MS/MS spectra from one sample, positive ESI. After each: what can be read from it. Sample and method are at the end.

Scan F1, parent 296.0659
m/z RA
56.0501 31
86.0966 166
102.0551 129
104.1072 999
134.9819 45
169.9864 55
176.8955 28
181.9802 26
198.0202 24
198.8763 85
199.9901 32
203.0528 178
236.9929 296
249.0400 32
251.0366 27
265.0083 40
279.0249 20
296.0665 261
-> Likely Glycero-3-phosphocholine, C[N+](C)(C)CCOP(=O)([O-])OCC(O)CO (C8H20NO6P, [M+K]+). Class: Glycerophospholipids. This ion alone may not settle the call. (p = 0.81). RT 16 s.
Fragment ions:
  86.0966 C5H12N+
  102.0551 C4H8NO2+
  104.1072 C5H14NO+ choline
  236.9929 C5H11KO6P+ from *CCOP(=O)([O-])OCC(O)CO
  296.0665 precursor

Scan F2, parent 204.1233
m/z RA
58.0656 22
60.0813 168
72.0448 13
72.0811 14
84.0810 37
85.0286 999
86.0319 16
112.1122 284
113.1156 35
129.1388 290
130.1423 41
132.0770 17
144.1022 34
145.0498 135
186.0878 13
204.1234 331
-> [M]+ of C9H18NO4; a weak lead is Acetylcarnitine, CC(=O)OC(CC(=O)O)C[N+](C)(C)C or something close to it. (p = 0.70). RT 17 s.
Fragment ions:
  60.0813 C3H10N+
  85.0286 C4H5O2+
  112.1122 C7H14N+ (C2H4O4 lost)
  145.0498 C6H9O4+ (C3H9N lost)
  204.1234 precursor
Possible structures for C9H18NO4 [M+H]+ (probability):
  Acetylcarnitine, CC(=O)OC(CC(=O)O)C[N+](C)(C)C 0.30
  something else 0.70

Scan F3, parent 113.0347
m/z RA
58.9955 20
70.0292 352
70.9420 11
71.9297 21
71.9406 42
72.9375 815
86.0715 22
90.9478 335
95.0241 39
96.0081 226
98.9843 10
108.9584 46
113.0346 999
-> Likely Uracil, O=c1cc[nH]c(=O)[nH]1 (C4H4N2O2, [M+H]+). RT 21 s.

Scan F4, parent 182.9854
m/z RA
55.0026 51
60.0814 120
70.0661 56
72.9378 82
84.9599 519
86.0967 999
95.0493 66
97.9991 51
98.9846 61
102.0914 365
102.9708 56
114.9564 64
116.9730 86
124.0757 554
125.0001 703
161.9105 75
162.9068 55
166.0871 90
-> Likely inorganic or metal-containing ion. This scan alone may not settle the call. (p = 0.78). RT 31 s.

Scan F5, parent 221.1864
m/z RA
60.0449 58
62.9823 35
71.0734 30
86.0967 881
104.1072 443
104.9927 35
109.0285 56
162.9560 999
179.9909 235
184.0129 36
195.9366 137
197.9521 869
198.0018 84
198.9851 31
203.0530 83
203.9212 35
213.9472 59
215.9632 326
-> Small ions: 104.1072 C5H14NO+, 86.0967 C5H12N+, 60.0449 C2H6NO+. Commonly read as 104.1072 (choline), 86.0967 (leucine or isoleucine immonium), though other structures fit. RT 17 s.

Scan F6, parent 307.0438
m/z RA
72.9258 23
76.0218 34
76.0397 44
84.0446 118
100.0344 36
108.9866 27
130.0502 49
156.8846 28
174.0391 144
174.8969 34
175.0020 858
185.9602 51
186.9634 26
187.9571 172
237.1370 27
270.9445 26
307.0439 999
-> Tentatively Inosine, O=c1nc[nH]c2c1ncn2C1OC(CO)C(O)C1O (C10H12N4O5, [M+K]+). This ion alone may not settle the call. (p = 0.68). RT 17 s.
Fragment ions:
  76.0397 C2H6NO2+
  84.0446 C4H6NO+
  130.0502 C5H8NO3+
  175.0020 C5H4KN4O+
  307.0439 precursor

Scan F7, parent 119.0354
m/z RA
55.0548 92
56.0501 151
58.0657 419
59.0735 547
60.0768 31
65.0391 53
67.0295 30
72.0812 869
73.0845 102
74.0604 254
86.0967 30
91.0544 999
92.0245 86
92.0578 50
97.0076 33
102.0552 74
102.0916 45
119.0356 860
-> Ion formula C5H3N4+; adduct and structure open. This ion alone may not settle the call. RT 20 s.

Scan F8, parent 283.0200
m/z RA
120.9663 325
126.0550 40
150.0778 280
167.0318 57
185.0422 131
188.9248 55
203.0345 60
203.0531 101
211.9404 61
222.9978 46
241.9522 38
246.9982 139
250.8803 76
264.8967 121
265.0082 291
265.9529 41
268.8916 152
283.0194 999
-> C6H13NaO9P+; most likely C6H13O9P as [M+Na]+. No structure assigned. RT 18 s.

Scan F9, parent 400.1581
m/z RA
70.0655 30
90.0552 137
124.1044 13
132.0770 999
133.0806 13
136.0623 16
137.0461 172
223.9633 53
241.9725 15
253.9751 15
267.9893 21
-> Small ions: 137.0461 C5H5N4O+, 90.0552 C3H8NO2+. RT 22 s.

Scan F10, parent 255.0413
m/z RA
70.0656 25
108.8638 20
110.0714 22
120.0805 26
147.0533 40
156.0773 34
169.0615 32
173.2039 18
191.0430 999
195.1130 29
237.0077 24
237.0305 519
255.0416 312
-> Tentative composition C8H12N2NaO4S+. (p = 0.53). RT 28 s.
Fragment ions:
  147.0533 C6H8N2NaO+
  191.0430 C7H8N2NaO3+ (CH4OS lost)
  237.0305 C8H10N2NaO3S+ (H2O lost)
  255.0416 precursor

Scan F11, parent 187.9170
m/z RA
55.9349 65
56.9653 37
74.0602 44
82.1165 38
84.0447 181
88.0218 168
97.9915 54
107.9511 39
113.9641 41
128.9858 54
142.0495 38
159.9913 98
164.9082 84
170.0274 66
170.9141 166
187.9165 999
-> Mass differences fit HPO3 to 107.9511. RT 25 s.

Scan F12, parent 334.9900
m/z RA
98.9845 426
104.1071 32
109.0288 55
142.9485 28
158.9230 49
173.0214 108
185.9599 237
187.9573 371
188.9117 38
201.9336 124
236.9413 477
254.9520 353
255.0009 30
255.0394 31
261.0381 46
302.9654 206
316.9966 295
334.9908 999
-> Likely inorganic or metal-containing ion. (p = 0.80). RT 17 s.

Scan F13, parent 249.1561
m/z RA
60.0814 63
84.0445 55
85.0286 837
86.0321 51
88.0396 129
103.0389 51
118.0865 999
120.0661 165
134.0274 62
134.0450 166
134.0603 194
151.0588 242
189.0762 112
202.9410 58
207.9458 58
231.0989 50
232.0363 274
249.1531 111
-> Candidate ion formulas, none certain: C9H21N4O4+ 0.21. Small ions: 120.0661 C4H10NO3+, 118.0865 C5H12NO2+, 88.0396 C3H6NO2+, 85.0286 C4H5O2+, 84.0445 C4H6NO+, 60.0814 C3H10N+. Commonly read as 85.0286 (the acylcarnitine marker), though other structures fit. RT 19 s.

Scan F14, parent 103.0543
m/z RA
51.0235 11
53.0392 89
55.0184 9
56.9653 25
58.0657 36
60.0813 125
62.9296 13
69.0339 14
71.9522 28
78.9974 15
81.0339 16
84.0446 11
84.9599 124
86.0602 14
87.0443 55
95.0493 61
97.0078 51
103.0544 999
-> Ion formula C8H7+; adduct and structure open. RT 29 s.

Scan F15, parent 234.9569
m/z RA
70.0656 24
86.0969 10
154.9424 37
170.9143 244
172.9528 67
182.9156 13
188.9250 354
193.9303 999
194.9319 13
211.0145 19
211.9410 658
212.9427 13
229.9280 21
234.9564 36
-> Likely inorganic or metal-containing ion. (p = 0.80). RT 26 s.

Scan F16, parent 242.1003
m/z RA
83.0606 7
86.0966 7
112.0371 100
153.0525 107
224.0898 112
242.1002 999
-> Likely pantothenic acid, CC(C)(CO)C(O)C(=O)NCCC(=O)O (C9H17NO5, [M+Na]+). (p = 0.85). RT 32 s.
Fragment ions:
  86.0966 C5H12N+
  112.0371 C3H7NNaO2+
  153.0525 C6H10NaO3+ (C3H7NO2 lost)
  224.0898 C9H15NNaO4+ (H2O lost)
  242.1002 precursor
Possible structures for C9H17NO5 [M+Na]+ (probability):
  pantothenic acid, CC(C)(CO)C(O)C(=O)NCCC(=O)O 0.85
  something else 0.15

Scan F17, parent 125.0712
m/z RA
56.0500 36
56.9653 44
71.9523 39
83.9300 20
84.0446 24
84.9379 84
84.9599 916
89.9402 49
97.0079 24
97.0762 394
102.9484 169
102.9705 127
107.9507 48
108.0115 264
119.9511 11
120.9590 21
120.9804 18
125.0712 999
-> C6H9N2O+; most likely C6H8N2O as [M+H]+. No structure assigned. Much of the strong signal is not assigned to this ion. RT 28 s.

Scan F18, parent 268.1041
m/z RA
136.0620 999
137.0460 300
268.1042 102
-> Likely Adenosine, Nc1ncnc2c1ncn2C1OC(CO)C(O)C1O (C10H13N5O4, [M+H]+). Class: Purine nucleosides. (p = 0.78). RT 21 s.
Fragment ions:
  136.0620 C5H6N5+ protonated adenine
  137.0460 C5H5N4O+
  268.1042 precursor
Possible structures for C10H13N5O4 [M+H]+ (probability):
  Adenosine, Nc1ncnc2c1ncn2C1OC(CO)C(O)C1O 0.78
  something else 0.22

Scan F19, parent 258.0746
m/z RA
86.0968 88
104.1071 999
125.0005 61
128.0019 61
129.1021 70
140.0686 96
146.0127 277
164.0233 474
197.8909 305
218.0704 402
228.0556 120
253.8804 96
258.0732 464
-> Small ions: 104.1071 C5H14NO+, 86.0968 C5H12N+. Commonly read as 104.1071 (choline), though other structures fit. RT 32 s.

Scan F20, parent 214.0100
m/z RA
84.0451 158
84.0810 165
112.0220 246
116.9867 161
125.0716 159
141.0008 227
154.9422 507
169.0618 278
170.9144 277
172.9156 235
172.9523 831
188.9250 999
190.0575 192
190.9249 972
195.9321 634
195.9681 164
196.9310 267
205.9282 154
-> Likely inorganic or metal-containing ion. (p = 0.65). RT 19 s.

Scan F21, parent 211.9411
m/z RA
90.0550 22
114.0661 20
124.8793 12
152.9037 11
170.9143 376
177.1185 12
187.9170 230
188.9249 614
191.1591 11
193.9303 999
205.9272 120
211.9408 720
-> Likely inorganic or metal-containing ion. (p = 0.80). RT 30 s.

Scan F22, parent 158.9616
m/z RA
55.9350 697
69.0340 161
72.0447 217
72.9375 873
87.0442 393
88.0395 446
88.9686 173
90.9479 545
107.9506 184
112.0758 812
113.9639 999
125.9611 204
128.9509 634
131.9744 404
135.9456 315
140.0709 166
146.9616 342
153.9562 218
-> Likely inorganic or metal-containing ion. (p = 0.80). RT 26 s.

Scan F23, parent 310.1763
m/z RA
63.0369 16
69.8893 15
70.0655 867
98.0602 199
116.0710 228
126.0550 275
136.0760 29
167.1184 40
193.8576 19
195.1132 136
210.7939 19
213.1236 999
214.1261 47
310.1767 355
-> [M+H]+ of C15H23N3O4; probably Pro-Pro-Pro, O=C(O)C1CCCN1C(=O)C1CCCN1C(=O)C1CCCN1 or a near isomer. Class: Polypeptides. (p = 0.79). RT 24 s.
Fragment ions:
  70.0655 C4H8N+
  98.0602 C5H8NO+
  116.0710 C5H10NO2+
  126.0550 C6H8NO2+
  195.1132 C10H15N2O2+
  213.1236 C10H17N2O3+ (C5H7NO lost)
  310.1767 precursor
Possible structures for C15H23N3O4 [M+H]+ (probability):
  Pro-Pro-Pro, O=C(O)C1CCCN1C(=O)C1CCCN1C(=O)C1CCCN1 0.79
  something else 0.21

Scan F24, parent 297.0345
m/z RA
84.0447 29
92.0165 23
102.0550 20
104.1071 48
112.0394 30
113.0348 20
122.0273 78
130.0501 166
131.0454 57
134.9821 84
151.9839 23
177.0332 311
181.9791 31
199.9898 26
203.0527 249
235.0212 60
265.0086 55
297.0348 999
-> Tentative composition C7H15NaO9P+. This ion alone may not settle the call. RT 18 s.

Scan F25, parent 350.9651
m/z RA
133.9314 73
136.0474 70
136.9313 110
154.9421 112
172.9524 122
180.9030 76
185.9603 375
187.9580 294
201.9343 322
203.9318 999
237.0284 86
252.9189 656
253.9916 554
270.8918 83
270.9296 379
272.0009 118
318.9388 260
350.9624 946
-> Likely inorganic or metal-containing ion. (p = 0.80). RT 17 s.

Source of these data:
Organism: Mus musculus
MS platform: Q Exactive
Preparation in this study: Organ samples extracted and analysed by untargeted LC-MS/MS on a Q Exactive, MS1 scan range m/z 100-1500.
Material: brain
Sex: female
Project: ABX 3D Mouse Plates 22-28
Keywords: 3DMouse
Repository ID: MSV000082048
